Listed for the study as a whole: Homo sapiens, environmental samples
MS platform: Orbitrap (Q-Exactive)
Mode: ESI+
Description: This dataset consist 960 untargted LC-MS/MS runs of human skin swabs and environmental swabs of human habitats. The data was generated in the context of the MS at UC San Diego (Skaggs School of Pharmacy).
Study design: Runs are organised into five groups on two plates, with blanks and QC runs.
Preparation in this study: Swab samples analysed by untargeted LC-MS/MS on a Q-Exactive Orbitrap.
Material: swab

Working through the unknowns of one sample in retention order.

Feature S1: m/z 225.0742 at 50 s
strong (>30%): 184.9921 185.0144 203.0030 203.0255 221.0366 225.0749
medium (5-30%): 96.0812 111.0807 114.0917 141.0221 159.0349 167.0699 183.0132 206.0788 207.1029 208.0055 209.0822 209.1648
Best ion formula, uncertain: C9H14NaO5+. Another ion of the same compound would help confirm this.

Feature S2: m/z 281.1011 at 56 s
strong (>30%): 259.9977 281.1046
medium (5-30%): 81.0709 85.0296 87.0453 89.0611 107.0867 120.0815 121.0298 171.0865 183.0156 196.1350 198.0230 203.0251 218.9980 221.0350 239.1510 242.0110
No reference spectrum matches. No formula scored well. Fragments with one fitting formula: 120.0815 C8H10N+. Possible markers: 120.0815 (phenylalanine immonium).

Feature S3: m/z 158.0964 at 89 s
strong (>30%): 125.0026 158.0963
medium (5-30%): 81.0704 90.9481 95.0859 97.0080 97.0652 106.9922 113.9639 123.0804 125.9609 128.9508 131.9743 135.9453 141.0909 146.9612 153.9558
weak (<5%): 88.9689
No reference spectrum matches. No formula scored well. Fragments with one fitting formula: 95.0859 C7H11+, 81.0704 C6H9+.
